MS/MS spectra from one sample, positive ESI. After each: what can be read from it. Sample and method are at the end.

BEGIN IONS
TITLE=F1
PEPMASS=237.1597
84.0826 6
120.0766 8
121.0671 10
142.0873 6 C7H12NO2+ (C6H9N lost)
146.0910 5
149.0605 28 C9H9O2+ (C4H12N2 lost)
162.0624 7
176.0666 6
190.0892 15
192.0859 18
193.0968 7 C10H13N2O2+ (C3H8 lost)
220.1337 54 C13H18NO2+ (NH3 lost)
221.1375 9
237.1587 100 C13H21N2O2+ precursor
END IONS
Likely formula C13H20N2O2 ([M+H]+, ion C13H21N2O2+). Estimated probability 0.79. Retention time: 1.5 min.

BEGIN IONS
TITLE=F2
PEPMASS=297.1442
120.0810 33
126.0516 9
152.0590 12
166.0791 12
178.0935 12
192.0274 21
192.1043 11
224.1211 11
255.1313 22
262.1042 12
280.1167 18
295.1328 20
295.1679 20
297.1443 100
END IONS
Ion formula C14H21N2O5+; adduct and structure open. A better scan would help confirm this. Retention time: 1.4 min.

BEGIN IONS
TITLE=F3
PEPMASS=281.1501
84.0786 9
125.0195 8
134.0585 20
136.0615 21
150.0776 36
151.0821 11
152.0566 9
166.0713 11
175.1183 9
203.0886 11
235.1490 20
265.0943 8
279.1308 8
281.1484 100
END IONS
Tentative composition C14H21N2O4+. A better scan would help confirm this. Retention time: 1.5 min.

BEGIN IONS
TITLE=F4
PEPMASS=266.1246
86.0983 18
87.0546 11 C3H7N2O+
114.0684 17
116.0721 17
120.0853 13
130.0502 12 C5H8NO3+
150.0769 100 C6H8N5+
151.0806 10
156.0748 10
182.0863 11
192.0767 15 C9H10N3O2+ (C2H6N2O lost)
206.0325 10
220.1206 12 C10H14N5O+ (CH2O2 lost)
223.1055 11 C9H13N5O2+•
END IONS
Tentative composition C11H16N5O3+. A better scan would help confirm this. Estimated probability 0.67. Retention time: 1.5 min.

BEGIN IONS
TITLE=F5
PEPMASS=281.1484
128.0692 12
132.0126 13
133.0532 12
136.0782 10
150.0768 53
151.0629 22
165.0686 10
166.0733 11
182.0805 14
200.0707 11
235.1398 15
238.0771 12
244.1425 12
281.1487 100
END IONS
Tentative composition C14H21N2O4+. A better scan would help confirm this. Retention time: 1.4 min.

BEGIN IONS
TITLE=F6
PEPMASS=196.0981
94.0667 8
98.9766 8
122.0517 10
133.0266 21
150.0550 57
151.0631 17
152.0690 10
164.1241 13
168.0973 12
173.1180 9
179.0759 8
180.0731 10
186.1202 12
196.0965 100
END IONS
Tentative composition C10H14NO3+. Retention time: 1.5 min.

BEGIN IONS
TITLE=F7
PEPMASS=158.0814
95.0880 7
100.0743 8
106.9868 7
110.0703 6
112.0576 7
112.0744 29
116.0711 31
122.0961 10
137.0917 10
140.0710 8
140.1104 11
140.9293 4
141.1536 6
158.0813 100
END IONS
Likely formula C7H11NO3 ([M+H]+, ion C7H12NO3+). Retention time: 1.5 min.

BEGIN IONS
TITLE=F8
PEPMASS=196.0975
84.0805 6 C5H10N+
96.0437 14 C5H6NO+
99.0043 6
123.0498 6
133.0289 14 C8H5O2+ (C2H9NO lost)
136.0754 9 C8H10NO+ (C2H4O2 lost)
149.0734 10
150.0542 67 C8H8NO2+ (C2H6O lost)
150.0931 7
154.0883 6
168.1032 9 C9H14NO2+ (CO lost)
178.0852 7 C10H12NO2+ (H2O lost)
186.1148 8
196.0971 100 C10H14NO3+ precursor
END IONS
Likely formula C10H13NO3 ([M+H]+, ion C10H14NO3+). Estimated probability 0.84. Retention time: 1.5 min.

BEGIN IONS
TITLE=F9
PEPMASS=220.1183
85.0659 1 C5H9O+
90.0549 17 C3H8NO2+
91.0542 1 C7H7+
113.0620 2
116.0340 2 C4H6NO3+
120.0829 1
124.0744 3
142.0872 2 C7H12NO2+ (C2H6O3 lost)
160.0974 1 C7H14NO3+ (C2H4O2 lost)
173.1343 1
184.0989 6
185.1014 1
202.1076 11 C9H16NO4+ (H2O lost)
220.1181 100 C9H18NO5+ precursor
END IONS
Likely pantothenic acid, CC(C)(CO)C(O)C(=O)NCCC(=O)O (C9H17NO5, [M+H]+). Class: Organooxygen compounds. Estimated probability 0.90. Retention time: 1.5 min.
Structure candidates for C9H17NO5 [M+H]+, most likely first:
  pantothenic acid, CC(C)(CO)C(O)C(=O)NCCC(=O)O, p=0.90
  something else, p=0.10

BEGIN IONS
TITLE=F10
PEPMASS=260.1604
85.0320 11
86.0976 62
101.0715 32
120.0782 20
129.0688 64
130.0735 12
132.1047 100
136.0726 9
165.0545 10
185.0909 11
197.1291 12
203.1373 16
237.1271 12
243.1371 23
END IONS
Tentative composition C11H22N3O4+. Retention time: 1.5 min.

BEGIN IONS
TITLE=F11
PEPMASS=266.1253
114.0669 6 C4H8N3O+
129.1024 8 C6H13N2O+
136.0824 7
150.0770 100 C6H8N5+
151.0810 10
156.0801 9
166.0852 7
178.1367 6
204.1017 6
221.1264 9
247.1099 8
248.0632 9
251.1395 6
266.1291 37
END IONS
Tentative composition C11H16N5O3+. A better scan would help confirm this. Estimated probability 0.73. Retention time: 1.5 min.
Structure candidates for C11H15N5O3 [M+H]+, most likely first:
  N6-Methyl-deoxyadenosine, CNc1ncnc2c1ncn2C1CC(O)C(CO)O1, p=0.14
  something else, p=0.86

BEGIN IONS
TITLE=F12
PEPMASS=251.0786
86.0941 6
112.0928 7
114.0676 5
120.0796 8
121.0511 9 C5H5N4+
137.0465 100 C5H5N4O+
138.0482 12
151.0533 6
162.0506 6 C4H8N3O4+ (C6H3N lost)
190.0515 5
196.8964 5
233.0942 6
249.0900 5
249.1429 5
END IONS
Tentative composition C10H11N4O4+. Estimated probability 0.69. Retention time: 1.4 min.
Structure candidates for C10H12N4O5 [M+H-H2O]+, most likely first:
  Inosine, O=c1nc[nH]c2c1ncn2C1OC(CO)C(O)C1O, p=0.10
  something else, p=0.90

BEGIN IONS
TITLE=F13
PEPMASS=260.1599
86.0961 36 C5H12N+
101.0720 37 C4H9N2O+
129.0639 25
131.0820 10 C5H11N2O2+
132.1021 100 C6H14NO2+
133.0565 12
133.1082 10
136.0735 11
143.1217 11
178.0558 14
197.1294 14 C10H17N2O2+ (CH5NO2 lost)
214.1000 10
243.1306 30
260.1607 39 C11H22N3O4+ precursor
END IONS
Tentative composition C11H22N3O4+. Class: Carboxylic acids and derivatives. Estimated probability 0.63. Retention time: 1.5 min.

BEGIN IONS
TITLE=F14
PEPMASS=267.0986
81.0341 11 C5H5O+
120.0453 100 C7H6NO+
134.0981 10
150.0779 77 C8H10N2O+•
159.0818 19 C11H11O+
175.1177 11
176.0883 20
204.0995 10
211.1426 10
214.0397 10
221.1254 12
250.1218 11
261.8185 10
263.1403 13
END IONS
Likely formula C12H14N2O5 ([M+H]+, ion C12H15N2O5+). A better scan would help confirm this. Estimated probability 0.75. Retention time: 1.4 min.
Structure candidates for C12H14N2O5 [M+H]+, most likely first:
  Aminobenzoyl-glutamate, Nc1ccc(C(=O)NC(CCC(=O)O)C(=O)O)cc1, p=0.25
  something else, p=0.75

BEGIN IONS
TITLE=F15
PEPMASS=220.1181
86.0958 2 C5H12N+
90.0547 20 C3H8NO2+
100.0387 2 C4H6NO2+
103.0772 2
116.0357 4 C4H6NO3+
122.0606 1 C7H8NO+ (C2H10O4 lost)
124.0766 4 C7H10NO+ (C2H8O4 lost)
129.1002 2
142.0854 2 C7H12NO2+ (C2H6O3 lost)
174.1146 2
184.0986 9
202.1082 17 C9H16NO4+ (H2O lost)
203.1098 2
220.1177 100 C9H18NO5+ precursor
END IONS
Likely pantothenic acid, CC(C)(CO)C(O)C(=O)NCCC(=O)O (C9H17NO5, [M+H]+). Class: Organooxygen compounds. Estimated probability 0.89. Retention time: 1.5 min.
Structure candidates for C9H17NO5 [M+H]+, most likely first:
  pantothenic acid, CC(C)(CO)C(O)C(=O)NCCC(=O)O, p=0.89
  something else, p=0.11

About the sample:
Organism or sample type: Mus musculus
Acquired on: maXis
Preparation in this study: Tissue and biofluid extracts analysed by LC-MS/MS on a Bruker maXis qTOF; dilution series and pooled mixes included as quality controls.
Sample: treatment: poly I:C, Streptococcus; material: cecum
Data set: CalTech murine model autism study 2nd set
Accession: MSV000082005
